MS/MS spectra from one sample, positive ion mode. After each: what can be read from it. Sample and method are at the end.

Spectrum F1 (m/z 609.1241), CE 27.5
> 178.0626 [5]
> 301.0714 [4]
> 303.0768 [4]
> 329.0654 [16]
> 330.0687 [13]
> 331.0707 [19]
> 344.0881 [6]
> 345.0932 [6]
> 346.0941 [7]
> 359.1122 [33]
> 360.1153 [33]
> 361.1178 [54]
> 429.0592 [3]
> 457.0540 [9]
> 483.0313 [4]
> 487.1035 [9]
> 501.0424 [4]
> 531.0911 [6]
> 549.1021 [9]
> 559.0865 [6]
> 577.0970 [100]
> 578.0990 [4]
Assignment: Tentative composition C30H25O14+.
Fragment ions: 301.0714: C16H13O6+; 329.0654: C17H13O7+; 359.1122: C19H19O7+; 360.1153: C26H16O2+•; 457.0540: C25H13O9+; 487.1035: C27H19O9+; 531.0911: C28H19O11+ (loss of C2H6O3); 549.1021: C28H21O12+ (loss of C2H4O2); 559.0865: C29H19O12+ (loss of CH6O2); 577.0970: C29H21O13+ (loss of CH4O)

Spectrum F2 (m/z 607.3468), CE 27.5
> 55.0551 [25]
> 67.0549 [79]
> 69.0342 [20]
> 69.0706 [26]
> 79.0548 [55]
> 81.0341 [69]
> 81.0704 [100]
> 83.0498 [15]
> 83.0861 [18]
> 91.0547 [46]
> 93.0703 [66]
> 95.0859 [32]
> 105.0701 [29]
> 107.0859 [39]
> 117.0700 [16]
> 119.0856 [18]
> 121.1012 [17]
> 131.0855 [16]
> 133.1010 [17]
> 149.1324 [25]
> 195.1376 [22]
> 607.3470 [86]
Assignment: Tentative composition C33H51O10+.
Fragment ions: 55.0551: C4H7+; 67.0549: C5H7+; 69.0342: C4H5O+; 69.0706: C5H9+; 79.0548: C6H7+; 81.0341: C5H5O+; 81.0704: C6H9+; 83.0498: C5H7O+; 83.0861: C6H11+; 91.0547: C7H7+; 93.0703: C7H9+; 95.0859: C7H11+; 105.0701: C8H9+; 107.0859: C8H11+; 117.0700: C9H9+; 119.0856: C9H11+; 121.1012: C9H13+; 131.0855: C10H11+; 133.1010: C10H13+; 149.1324: C11H17+; 195.1376: C12H19O2+; 607.3470: C33H51O10+ (precursor)

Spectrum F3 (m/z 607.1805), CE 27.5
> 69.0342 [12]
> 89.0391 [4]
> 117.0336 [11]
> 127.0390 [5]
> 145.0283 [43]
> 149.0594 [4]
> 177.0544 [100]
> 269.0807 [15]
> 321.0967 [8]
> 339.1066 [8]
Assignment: C32H31O12+; most likely C32H30O12 as [M+H]+. No structure assigned.
Fragment ions: 69.0342: C4H5O+; 117.0336: C8H5O+; 127.0390: C6H7O3+; 145.0283: C9H5O2+; 149.0594: C9H9O2+; 177.0544: C10H9O3+; 269.0807: C16H13O4+; 321.0967: C16H17O7+; 339.1066: C16H19O8+

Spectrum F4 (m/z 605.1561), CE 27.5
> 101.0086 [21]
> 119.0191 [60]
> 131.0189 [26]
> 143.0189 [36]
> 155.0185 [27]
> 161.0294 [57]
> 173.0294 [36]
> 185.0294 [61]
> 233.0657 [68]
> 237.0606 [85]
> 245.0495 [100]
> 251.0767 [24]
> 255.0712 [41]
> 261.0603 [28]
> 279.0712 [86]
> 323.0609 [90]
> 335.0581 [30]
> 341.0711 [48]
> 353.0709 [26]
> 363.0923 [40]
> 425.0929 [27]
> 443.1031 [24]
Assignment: Neutral losses: C6H10O5 to 443.1031, C6H12O6 to 425.0929. Ranked ion formulas (unconfirmed): C29H30N2NaO9S+ (94% of fragment height). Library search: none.

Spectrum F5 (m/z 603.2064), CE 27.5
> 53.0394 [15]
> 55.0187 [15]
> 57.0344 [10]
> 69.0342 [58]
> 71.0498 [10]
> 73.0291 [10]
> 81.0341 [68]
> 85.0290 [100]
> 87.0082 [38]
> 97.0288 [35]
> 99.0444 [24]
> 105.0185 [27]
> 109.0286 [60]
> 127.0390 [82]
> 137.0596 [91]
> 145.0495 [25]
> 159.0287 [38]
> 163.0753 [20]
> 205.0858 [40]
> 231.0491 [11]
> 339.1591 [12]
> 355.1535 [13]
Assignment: Tentative composition C30H35O13+.
Fragment ions: 53.0394: C4H5+; 55.0187: C3H3O+; 57.0344: C3H5O+; 69.0342: C4H5O+; 71.0498: C4H7O+; 73.0291: C3H5O2+; 81.0341: C5H5O+; 85.0290: C4H5O2+; 87.0082: C3H3O3+; 97.0288: C5H5O2+; 99.0444: C5H7O2+; 105.0185: C3H5O4+; 109.0286: C6H5O2+; 127.0390: C6H7O3+; 137.0596: C8H9O2+; 145.0495: C6H9O4+; 159.0287: C6H7O5+; 163.0753: C10H11O2+; 205.0858: C12H13O3+; 231.0491: C9H11O7+; 339.1591: C21H23O4+; 355.1535: C21H23O5+
Chance of each structure for C30H36O14 [M+H-H2O]+: COc1ccc(C2CC(=O)c3c(O)c(C)c(OC4OC(COC(=O)CC(C)(O)CC(=O)O)C(O)C(O)C4O)c(C)c3O2)cc1, p=0.15; something else, p=0.85

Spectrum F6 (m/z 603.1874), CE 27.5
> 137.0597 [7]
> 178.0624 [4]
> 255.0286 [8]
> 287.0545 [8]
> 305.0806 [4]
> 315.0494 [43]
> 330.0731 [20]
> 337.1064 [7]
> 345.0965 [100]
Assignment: Ranked ion formulas (unconfirmed): C33H31O11+ (100% of fragment height). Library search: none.

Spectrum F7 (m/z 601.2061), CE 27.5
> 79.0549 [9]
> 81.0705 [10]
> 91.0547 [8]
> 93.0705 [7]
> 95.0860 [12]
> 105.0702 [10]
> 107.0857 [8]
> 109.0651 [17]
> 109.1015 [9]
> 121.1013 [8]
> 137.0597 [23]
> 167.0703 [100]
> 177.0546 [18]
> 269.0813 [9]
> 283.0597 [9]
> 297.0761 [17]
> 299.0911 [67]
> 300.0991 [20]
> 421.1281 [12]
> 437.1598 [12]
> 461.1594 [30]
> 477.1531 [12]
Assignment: Ranked ion formulas (unconfirmed): C34H33O10+ (93% of fragment height). If right, neutral C34H32O10, [M+H]+. Under C34H33O10+: fragments: 477.1531 C27H25O8+, 461.1594 C27H25O7+, 437.1598 C25H25O7+, 421.1281 C24H21O7+, 299.0911 C17H15O5+, 297.0761 C17H13O5+, 283.0597 C16H11O5+, 269.0813 C16H13O4+, 177.0546 C10H9O3+, 167.0703 C9H11O3+, 137.0597 C8H9O2+, 121.1013 C9H13+, 109.1015 C8H13+, 109.0651 C7H9O+, 107.0857 C8H11+, 105.0702 C8H9+, 95.0860 C7H11+, 93.0705 C7H9+, 91.0547 C7H7+, 81.0705 C6H9+, 79.0549 C6H7+. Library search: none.

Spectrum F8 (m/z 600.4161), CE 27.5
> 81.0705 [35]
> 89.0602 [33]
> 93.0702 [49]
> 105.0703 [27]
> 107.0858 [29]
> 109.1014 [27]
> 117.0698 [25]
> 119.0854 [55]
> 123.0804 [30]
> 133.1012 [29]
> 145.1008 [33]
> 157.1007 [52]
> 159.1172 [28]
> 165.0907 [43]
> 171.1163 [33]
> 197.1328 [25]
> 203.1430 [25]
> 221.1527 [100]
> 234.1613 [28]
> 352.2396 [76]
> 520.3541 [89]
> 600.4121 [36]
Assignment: By mass alone: 171.1163 C13H15+, 159.1172 C12H15+, 157.1007 C12H13+, 145.1008 C11H13+, 133.1012 C10H13+, 123.0804 C8H11O+, 119.0854 C9H11+, 117.0698 C9H9+, 109.1014 C8H13+, 107.0858 C8H11+, 105.0703 C8H9+, 93.0702 C7H9+, 89.0602 C4H9O2+. No formula scored well. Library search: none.
